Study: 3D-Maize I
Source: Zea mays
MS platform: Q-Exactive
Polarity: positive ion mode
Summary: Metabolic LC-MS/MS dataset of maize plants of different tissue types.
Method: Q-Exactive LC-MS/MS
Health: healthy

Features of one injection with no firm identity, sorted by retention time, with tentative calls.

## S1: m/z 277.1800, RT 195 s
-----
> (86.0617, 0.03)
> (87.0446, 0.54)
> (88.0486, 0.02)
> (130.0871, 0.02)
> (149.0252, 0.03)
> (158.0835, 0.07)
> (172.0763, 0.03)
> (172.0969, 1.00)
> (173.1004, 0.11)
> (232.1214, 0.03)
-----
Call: Ion formula probably C17H25O3+. Another ion of the same compound would help confirm this. Much of the strong signal is not assigned to this ion.

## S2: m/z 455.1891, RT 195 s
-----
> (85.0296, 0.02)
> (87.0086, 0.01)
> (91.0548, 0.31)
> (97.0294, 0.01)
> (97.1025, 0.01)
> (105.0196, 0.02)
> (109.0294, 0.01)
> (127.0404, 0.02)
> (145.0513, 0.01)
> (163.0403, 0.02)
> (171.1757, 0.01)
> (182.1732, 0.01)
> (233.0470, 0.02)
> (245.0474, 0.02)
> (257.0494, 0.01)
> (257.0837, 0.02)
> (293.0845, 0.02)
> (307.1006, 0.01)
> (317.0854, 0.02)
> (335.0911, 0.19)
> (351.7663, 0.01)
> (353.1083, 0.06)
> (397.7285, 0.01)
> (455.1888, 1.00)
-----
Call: Tentatively 1,4,7,14,17,20-hexaoxacyclohexacosane-8,13,21,26-tetrone, O=C1CCCCC(=O)OCCOCCOC(=O)CCCCC(=O)OCCOCCO1 (C20H32O10, [M+Na]+). Likely class: Carboxylic acids and derivatives. Another ion of the same compound would help confirm this.
Assigned peaks: 85.0296 = C4H5O2+; 91.0548 = C7H7+; 97.0294 = C5H5O2+; 105.0196 = C3H5O4+; 163.0403 = C9H7O3+; 293.0845 = C9H18NaO9+; 307.1006 = C10H20NaO9+; 317.0854 = C11H18NaO9+; 455.1888 = precursor

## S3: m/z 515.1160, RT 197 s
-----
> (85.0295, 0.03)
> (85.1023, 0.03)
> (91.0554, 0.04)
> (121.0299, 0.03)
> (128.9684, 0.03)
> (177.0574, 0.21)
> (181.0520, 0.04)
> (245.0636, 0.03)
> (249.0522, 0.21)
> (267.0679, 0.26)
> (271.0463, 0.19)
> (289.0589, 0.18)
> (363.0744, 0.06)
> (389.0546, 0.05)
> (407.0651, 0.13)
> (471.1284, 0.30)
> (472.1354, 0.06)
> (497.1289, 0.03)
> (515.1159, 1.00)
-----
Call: Ion formula C23H24NaO12+; adduct and structure open. Another ion of the same compound would help confirm this.

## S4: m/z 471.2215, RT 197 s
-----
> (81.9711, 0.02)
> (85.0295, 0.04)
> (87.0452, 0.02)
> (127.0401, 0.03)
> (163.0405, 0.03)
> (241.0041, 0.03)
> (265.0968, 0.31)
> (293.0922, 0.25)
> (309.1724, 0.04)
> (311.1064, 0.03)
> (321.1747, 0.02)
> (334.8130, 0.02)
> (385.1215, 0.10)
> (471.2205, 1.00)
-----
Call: Ion formula probably C21H36NaO10+. Another ion of the same compound would help confirm this.

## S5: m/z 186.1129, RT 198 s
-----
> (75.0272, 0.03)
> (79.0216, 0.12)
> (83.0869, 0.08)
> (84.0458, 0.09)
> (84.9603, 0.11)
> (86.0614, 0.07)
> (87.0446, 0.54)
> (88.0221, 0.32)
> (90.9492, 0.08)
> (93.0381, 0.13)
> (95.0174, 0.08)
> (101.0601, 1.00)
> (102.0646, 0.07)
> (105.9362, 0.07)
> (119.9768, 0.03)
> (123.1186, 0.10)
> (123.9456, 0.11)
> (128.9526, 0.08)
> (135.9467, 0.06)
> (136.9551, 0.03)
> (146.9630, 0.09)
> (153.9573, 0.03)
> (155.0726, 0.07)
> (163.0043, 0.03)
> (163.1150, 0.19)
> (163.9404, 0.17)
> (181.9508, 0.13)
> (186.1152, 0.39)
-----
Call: Ion formula probably C9H16NO3+.
Assigned peaks: 87.0446 = C4H7O2+ (C5H9NO lost); 101.0601 = C5H9O2+ (C4H7NO lost); 186.1152 = precursor

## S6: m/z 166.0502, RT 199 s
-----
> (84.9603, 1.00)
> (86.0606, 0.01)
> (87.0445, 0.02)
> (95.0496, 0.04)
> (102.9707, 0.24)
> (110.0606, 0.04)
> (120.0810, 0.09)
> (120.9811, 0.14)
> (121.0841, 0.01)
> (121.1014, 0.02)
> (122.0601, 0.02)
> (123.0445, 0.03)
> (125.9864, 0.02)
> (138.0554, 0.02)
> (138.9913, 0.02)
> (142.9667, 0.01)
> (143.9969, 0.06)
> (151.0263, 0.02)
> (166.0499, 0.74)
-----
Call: Reads as calcium adduct ion (CaC2H12N3O3+).

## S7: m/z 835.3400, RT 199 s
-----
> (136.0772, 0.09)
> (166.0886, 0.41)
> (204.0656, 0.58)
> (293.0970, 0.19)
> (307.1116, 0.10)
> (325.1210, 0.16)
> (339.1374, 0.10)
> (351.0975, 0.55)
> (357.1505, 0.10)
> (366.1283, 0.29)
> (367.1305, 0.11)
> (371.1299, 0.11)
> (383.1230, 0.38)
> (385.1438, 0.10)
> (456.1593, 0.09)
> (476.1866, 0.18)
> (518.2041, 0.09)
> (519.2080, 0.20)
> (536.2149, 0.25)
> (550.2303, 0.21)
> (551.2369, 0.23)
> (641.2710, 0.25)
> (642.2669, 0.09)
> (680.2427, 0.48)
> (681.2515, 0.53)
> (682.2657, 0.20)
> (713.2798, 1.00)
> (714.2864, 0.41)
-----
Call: Ion formula probably C42H51N4O14+. This scan alone may not settle the call.
Assigned peaks: 204.0656 = C11H10NO3+; 293.0970 = C22H13O+; 325.1210 = C21H15N3O+•; 351.0975 = C19H15N2O5+; 366.1283 = C28H16N+; 383.1230 = C17H21NO9+•; 385.1438 = C25H21O4+; 476.1866 = C31H26NO4+; 518.2041 = C26H32NO10+; 536.2149 = C26H34NO11+; 550.2303 = C27H36NO11+; 642.2669 = C32H40N3O11+; 713.2798 = C37H45O14+; 714.2864 = C35H44N3O13+

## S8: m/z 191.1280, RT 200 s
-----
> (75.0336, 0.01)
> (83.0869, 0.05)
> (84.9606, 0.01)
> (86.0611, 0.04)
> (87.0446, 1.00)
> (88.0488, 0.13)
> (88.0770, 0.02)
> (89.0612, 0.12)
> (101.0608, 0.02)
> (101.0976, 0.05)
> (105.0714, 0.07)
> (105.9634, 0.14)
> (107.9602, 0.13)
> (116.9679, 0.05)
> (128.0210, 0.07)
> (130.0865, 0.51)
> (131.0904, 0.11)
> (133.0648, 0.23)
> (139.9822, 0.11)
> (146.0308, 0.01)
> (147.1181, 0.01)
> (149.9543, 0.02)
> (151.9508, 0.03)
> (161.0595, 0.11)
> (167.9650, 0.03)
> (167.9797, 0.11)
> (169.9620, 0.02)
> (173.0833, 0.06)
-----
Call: C9H19O4+; most likely C9H18O4 as [M+H]+. No structure assigned. Much of the strong signal is not assigned to this ion.

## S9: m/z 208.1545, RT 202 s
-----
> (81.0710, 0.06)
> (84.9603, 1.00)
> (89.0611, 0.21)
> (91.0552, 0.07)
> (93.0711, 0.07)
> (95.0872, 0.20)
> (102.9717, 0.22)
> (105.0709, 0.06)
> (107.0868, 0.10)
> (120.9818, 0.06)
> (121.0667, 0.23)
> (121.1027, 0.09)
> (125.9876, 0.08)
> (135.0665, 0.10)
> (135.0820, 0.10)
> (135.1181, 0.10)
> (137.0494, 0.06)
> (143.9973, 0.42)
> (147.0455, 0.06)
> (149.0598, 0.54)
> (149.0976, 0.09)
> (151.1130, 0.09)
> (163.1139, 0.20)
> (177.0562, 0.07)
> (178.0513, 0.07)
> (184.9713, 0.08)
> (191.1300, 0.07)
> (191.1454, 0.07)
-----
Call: Ion formula probably C9H22NO4+. Another ion of the same compound would help confirm this. Much of the strong signal is not assigned to this ion.

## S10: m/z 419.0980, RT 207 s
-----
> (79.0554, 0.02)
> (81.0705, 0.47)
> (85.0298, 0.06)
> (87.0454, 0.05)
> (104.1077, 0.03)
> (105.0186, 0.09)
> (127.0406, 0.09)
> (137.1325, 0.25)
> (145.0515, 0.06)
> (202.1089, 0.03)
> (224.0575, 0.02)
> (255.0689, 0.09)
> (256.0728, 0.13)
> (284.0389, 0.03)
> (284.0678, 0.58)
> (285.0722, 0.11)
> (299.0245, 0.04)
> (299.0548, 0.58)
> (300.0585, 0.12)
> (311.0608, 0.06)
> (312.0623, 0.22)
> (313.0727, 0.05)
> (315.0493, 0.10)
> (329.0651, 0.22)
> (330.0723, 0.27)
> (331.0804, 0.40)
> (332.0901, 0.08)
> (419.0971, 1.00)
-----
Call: Ion formula C20H19O10+; adduct and structure open. This scan alone may not settle the call.
Assigned peaks: 79.0554 = C6H7+; 81.0705 = C6H9+; 105.0186 = C3H5O4+; 256.0728 = C15H12O4+•; 284.0678 = C16H12O5+•; 299.0548 = C16H11O6+; 313.0727 = C17H13O6+; 315.0493 = C16H11O7+; 329.0651 = C17H13O7+ (C3H6O3 lost); 332.0901 = C17H16O7+•; 419.0971 = precursor

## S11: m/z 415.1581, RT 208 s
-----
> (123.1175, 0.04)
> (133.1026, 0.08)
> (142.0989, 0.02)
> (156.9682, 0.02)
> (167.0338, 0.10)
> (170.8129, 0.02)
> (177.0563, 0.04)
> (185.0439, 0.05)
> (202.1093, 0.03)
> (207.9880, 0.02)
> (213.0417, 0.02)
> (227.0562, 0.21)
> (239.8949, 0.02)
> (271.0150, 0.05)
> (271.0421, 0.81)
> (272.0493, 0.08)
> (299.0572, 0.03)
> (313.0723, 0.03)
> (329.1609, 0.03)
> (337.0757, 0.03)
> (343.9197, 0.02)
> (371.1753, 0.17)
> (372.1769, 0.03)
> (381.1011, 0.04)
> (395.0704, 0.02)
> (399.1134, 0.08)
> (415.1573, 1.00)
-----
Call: C17H28NaO10+; most likely C17H28O10 as [M+Na]+. No structure assigned. Another ion of the same compound would help confirm this.
Assigned peaks: 123.1175 = C9H15+; 167.0338 = C8H7O4+; 227.0562 = C10H11O6+; 271.0421 = C9H12NaO8+; 415.1573 = precursor

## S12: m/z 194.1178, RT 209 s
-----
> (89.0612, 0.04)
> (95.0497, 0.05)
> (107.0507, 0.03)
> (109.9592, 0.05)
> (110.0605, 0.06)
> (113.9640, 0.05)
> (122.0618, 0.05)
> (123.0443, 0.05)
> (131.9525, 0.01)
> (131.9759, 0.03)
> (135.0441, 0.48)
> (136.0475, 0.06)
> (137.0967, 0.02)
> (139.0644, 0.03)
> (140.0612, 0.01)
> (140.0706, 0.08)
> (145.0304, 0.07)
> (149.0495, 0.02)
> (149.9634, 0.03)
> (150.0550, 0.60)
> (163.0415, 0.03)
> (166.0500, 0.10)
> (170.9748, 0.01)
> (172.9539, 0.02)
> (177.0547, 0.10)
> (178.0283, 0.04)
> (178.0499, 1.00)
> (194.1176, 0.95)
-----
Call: Ion formula probably C11H16NO2+.

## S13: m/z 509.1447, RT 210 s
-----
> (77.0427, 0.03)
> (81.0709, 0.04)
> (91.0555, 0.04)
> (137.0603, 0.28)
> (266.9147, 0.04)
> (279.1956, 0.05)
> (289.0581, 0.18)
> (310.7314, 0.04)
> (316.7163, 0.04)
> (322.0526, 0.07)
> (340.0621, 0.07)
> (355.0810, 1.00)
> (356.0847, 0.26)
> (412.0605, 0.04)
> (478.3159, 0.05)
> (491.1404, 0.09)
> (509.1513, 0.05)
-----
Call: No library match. No confident formula.

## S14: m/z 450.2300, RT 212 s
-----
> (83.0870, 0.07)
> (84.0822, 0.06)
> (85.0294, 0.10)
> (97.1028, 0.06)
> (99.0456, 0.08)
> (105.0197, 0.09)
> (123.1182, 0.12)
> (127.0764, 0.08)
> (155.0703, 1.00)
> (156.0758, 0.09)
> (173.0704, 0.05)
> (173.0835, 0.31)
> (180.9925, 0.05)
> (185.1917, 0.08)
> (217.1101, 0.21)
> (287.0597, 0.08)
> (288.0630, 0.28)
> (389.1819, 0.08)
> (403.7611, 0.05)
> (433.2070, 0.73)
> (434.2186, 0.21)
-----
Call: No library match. No confident formula. Low-mass fragments fit 127.0764 C7H11O2+, 85.0294 C4H5O2+.

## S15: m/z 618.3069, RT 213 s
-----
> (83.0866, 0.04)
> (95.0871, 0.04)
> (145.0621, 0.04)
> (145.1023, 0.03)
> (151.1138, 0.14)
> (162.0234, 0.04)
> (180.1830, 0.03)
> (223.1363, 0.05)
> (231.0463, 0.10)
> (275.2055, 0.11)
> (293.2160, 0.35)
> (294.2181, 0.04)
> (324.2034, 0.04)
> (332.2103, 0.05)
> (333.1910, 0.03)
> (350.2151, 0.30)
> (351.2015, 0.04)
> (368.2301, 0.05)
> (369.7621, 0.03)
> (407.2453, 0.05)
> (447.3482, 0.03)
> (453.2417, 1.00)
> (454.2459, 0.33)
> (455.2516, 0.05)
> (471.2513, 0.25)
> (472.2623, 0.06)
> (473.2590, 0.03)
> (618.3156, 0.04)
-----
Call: Ion formula probably C28H48N3O10S+.
Assigned peaks: 145.0621 = C5H9N2O3+; 231.0463 = C4H11N2O9+; 275.2055 = C15H31O2S+; 293.2160 = C15H33O3S+; 350.2151 = C20H32NO2S+; 368.2301 = C16H34NO8+; 407.2453 = C23H35O6+; 471.2513 = C26H35N2O6+
Structure candidates for C28H47N3O10S [M+H]+, most likely first: 13% CCCCCC(O)C(C=CC(=O)CCCCCCCC(=O)O)SCC(NC(=O)CCC(N)C(=O)O)C(=O)NCC(=O)O (in silico); 87% something else

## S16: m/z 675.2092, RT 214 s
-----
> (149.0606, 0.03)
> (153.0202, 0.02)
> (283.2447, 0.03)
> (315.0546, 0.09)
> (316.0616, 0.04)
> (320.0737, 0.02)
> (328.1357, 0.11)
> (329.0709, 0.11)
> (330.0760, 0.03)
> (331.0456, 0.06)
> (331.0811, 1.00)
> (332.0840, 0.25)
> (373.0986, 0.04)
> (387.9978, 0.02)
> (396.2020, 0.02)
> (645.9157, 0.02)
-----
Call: Ion formula probably C36H35O13+.
Assigned peaks: 329.0709 = C10H17O12+; 331.0456 = C16H11O8+; 331.0811 = C17H15O7+; 373.0986 = C12H21O13+

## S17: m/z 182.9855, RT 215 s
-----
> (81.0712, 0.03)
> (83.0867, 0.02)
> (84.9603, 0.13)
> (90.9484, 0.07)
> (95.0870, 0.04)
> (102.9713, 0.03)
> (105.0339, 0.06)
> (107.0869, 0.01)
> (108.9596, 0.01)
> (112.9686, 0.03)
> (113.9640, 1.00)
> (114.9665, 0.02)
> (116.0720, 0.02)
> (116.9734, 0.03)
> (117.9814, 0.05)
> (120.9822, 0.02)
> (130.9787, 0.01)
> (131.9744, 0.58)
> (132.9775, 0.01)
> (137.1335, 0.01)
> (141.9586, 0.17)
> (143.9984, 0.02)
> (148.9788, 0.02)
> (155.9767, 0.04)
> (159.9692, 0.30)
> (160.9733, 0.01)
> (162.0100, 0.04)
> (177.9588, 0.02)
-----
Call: Reads as inorganic or metal-containing ion.

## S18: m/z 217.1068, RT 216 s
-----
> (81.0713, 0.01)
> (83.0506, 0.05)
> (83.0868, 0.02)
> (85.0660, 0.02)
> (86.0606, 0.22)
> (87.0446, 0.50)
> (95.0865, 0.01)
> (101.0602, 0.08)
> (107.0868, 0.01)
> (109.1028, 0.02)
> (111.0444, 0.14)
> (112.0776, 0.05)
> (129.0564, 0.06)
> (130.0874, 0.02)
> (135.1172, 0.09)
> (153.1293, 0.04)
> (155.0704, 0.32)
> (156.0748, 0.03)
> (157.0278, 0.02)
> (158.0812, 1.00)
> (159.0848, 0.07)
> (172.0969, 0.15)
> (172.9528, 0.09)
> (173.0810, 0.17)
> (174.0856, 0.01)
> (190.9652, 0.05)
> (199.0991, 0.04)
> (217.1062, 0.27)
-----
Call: Ion formula probably C9H14N4NaO+. This spectrum alone may not be enough to confirm it.
Assigned peaks: 86.0606 = C4H8NO+; 158.0812 = C8H11N2Na+•; 173.0810 = C7H10N4Na+ (C2H4O lost); 217.1062 = precursor
Structure candidates for C9H14N4O [M+Na]+, most likely first: 42% Azimexon, CC(C)(N1CC1C#N)N1CC1C(N)=O; 58% something else

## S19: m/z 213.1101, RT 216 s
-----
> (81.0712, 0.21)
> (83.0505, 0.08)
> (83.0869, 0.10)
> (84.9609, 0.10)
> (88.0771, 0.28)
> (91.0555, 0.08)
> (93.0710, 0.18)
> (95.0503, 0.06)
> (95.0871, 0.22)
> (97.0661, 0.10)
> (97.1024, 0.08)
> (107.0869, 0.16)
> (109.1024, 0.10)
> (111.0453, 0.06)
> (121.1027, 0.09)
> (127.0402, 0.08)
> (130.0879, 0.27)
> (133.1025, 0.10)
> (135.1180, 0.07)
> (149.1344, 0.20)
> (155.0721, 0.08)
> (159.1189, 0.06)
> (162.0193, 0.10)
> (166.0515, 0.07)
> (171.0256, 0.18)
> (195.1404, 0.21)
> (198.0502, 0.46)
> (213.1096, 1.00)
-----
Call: Ion formula probably C9H18NaO4+. Another ion of the same compound would help confirm this.
